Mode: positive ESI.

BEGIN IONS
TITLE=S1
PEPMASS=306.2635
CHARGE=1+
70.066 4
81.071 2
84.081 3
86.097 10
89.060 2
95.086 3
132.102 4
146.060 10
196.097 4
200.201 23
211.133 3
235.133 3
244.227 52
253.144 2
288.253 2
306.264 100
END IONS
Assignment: Best ion formula, uncertain: C16H36NO4+. A better scan would help confirm this. tR 10.0 min.
Peaks: 306.264 C16H36NO4+ precursor; 288.253 C16H34NO3+ loss of H2O; 244.227 C14H30NO2+ loss of C2H6O2; 200.201 C12H26NO+; 132.102 C6H14NO2+; 95.086 C7H11+; 86.097 C5H12N+; 84.081 C5H10N+; 81.071 C6H9+; 70.066 C4H8N+
Candidates for C16H35NO4 [M+H]+, with the chance of each: 2-[2-[2-(2-hydroxyethoxy)ethyl-octylamino]ethoxy]ethanol, CCCCCCCCN(CCOCCO)CCOCCO 0.17; OCCCCCCCCCCN(CCO)CCOCCO (in silico) 0.06; other 0.77

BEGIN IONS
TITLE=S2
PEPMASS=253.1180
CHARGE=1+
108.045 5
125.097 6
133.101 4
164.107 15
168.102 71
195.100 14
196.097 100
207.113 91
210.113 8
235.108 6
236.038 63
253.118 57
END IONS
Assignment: Likely formula C12H16N2O4 ([M+H]+, ion C12H17N2O4+). A better scan would help confirm this. tR 10.0 min.
Peaks: 253.118 C12H17N2O4+ precursor; 235.108 C12H15N2O3+ loss of H2O; 210.113 C11H16NO3+ loss of HNCO; 207.113 C11H15N2O2+ loss of CH2O2; 196.097 C10H14NO3+ loss of C2H3NO; 168.102 C9H14NO2+ loss of C3H3NO2; 164.107 C10H14NO+ loss of C2H3NO3; 133.101 C10H13+; 125.097 C8H13O+; 108.045 C6H6NO+

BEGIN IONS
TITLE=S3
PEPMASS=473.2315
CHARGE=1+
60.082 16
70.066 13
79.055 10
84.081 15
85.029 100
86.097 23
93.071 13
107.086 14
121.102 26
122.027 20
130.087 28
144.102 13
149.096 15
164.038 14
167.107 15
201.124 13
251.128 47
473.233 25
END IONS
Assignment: Best ion formula, uncertain: C22H37N2O7S+. tR 10.0 min.
Peaks: 473.233 C22H37N2O7S+ precursor; 251.128 C14H19O4+; 201.124 C9H17N2O3+; 167.107 C10H15O2+; 164.038 C5H10NO3S+; 149.096 C10H13O+; 144.102 C7H14NO2+; 130.087 C6H12NO2+; 122.027 C3H8NO2S+; 121.102 C9H13+; 107.086 C8H11+; 93.071 C7H9+; 86.097 C5H12N+; 85.029 C4H5O2+; 84.081 C5H10N+; 79.055 C6H7+; 70.066 C4H8N+; 60.082 C3H10N+
Candidates for C22H36N2O7S [M+H]+, with the chance of each: CCC=CCC=CC(CC(=O)OC(CC(=O)[O-])C[N+](C)(C)C)SCC(NC(C)=O)C(=O)O (in silico) 0.13; other 0.87

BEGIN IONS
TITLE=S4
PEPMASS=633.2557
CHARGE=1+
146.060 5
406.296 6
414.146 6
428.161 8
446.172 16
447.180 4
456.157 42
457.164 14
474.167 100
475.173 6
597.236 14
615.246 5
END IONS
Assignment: Likely formula C33H36N4O9 ([M+H]+, ion C33H37N4O9+). tR 10.1 min.
Peaks: 615.246 C33H35N4O8+ loss of H2O; 597.236 C33H33N4O7+ loss of 2 H2O; 474.167 C26H24N3O6+; 456.157 C26H22N3O5+; 446.172 C25H24N3O5+; 428.161 C25H22N3O4+; 414.146 C24H20N3O4+; 146.060 C9H8NO+

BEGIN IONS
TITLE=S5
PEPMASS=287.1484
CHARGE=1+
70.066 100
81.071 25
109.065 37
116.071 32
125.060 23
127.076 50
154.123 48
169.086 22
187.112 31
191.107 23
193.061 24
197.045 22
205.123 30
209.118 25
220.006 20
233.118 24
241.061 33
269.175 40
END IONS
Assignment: Neutral losses: 3 H2O to 233.118. Low-mass fragments fit 116.071 C5H10NO2+, 81.071 C6H9+, 70.066 C4H8N+. No confident formula. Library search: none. tR 10.1 min.

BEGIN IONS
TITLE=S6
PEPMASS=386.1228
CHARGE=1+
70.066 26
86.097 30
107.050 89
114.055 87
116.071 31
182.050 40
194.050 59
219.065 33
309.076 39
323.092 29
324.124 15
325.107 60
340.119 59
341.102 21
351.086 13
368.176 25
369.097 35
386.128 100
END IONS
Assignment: Best ion formula, uncertain: C20H20NO7+. tR 10.1 min.
Peaks: 386.128 C20H20NO7+ precursor; 369.097 C20H17O7+ loss of NH3; 351.086 C20H15O6+ loss of H2O + NH3; 341.102 C19H17O6+ loss of CH3NO; 340.119 C19H18NO5+ loss of CH2O2; 325.107 C19H17O5+ loss of CH3NO2; 324.124 C19H18NO4+ loss of CH2O3; 323.092 C19H15O5+ loss of CH5NO2; 309.076 C18H13O5+ loss of C2H7NO2; 219.065 C12H11O4+; 116.071 C5H10NO2+; 114.055 C5H8NO2+; 107.050 C7H7O+; 86.097 C5H12N+; 70.066 C4H8N+

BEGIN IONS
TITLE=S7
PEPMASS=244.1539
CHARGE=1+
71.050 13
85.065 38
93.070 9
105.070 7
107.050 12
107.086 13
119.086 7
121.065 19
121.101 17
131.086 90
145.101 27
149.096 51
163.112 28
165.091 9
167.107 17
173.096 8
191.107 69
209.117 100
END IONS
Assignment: Likely 12-hydroxyjasmonic acid, O=C(O)CC1CCC(=O)C1CC=CCCO or a close isomer (C12H18O4, [M+NH4]+). tR 10.1 min.
Peaks: 209.117 C12H17O3+ loss of H2O + NH3; 191.107 C12H15O2+ loss of 2 H2O + NH3; 173.096 C12H13O+ loss of H9NO3; 167.107 C10H15O2+ loss of C2H7NO2; 165.091 C10H13O2+ loss of C2H9NO2; 163.112 C11H15O+ loss of CH7NO3; 149.096 C10H13O+ loss of C2H9NO3; 145.101 C11H13+ loss of CH9NO4; 131.086 C10H11+; 121.101 C9H13+; 121.065 C8H9O+; 119.086 C9H11+; 107.086 C8H11+; 107.050 C7H7O+; 105.070 C8H9+; 93.070 C7H9+; 85.065 C5H9O+; 71.050 C4H7O+
Candidates for C12H18O4 [M+NH4]+, with the chance of each: 12-hydroxyjasmonic acid, O=C(O)CC1CCC(=O)C1CC=CCCO 0.43; 4'-hydroxyjasmonic acid, CC(O)C=CCC1C(=O)CCC1CC(=O)O 0.04; other 0.53

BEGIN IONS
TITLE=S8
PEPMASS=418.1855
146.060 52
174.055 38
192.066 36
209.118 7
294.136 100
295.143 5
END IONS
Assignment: Ranked ion formulas (unconfirmed): C22H28NO7+ (94% of fragment height). Assuming C22H28NO7+: main product ions: 294.136 C15H20NO5+, 209.118 C12H17O3+, 192.066 C10H10NO3+, 174.055 C10H8NO2+. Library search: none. tR 10.1 min.

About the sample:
Sample origin: Mus musculus
Instrument: Q-Exactive
Study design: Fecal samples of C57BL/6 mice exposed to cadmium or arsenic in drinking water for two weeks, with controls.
Strain: C57BL/6
Method: nanoLC Q-Exactive positive DDA
Material: feces
Time: 2 weeks exposure
Medium: drinking water
Data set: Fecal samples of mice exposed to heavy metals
